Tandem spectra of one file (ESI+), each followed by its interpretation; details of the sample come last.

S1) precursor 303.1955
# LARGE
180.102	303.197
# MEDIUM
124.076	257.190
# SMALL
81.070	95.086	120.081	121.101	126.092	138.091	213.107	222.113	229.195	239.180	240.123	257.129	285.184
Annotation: Neutral losses: CH2O2 to 257.190. Ion formula C19H27O3+; adduct and structure open. A better scan would help confirm this. Much of the strong signal is not assigned to this ion. tR 3.5 min.

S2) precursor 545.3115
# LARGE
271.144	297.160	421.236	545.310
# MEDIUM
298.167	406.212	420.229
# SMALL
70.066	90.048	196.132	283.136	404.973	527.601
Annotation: By mass alone: 70.066 C4H8N+. Candidate ion formulas, none certain: C32H41N4O4+ 0.12. tR 3.5 min.

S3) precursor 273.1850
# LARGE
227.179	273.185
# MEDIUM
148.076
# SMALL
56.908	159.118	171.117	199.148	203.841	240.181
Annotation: Neutral losses: CH2O2 to 227.179. Tentative composition C18H25O2+. tR 3.5 min.
Chance of each structure: 0.05 Tanzawaic acid E, CC1C=CC2CC(C)(O)CC(C)C2C1C=CC=CC(=O)O as [M+H-H2O]+; 0.04 O=C(O)C12CCCC1C1CCC3=CCCCC3=C1CC2 as [M+H]+; 0.03 Allahabadolactone A, CC(O)C=CC1OC(=O)C2(C)C1C=CC1CC(C)CCC12 as [M+H-H2O]+; 0.88 something else

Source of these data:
Organism: Homo sapiens
MS platform: Q Exactive
Sample: material: feces; time: 14 days after diet start; treatment: Rox diet; clinical group: rheumatoid arthritis
Dataset: Pilot Data - Human Rheumatoid arthritis
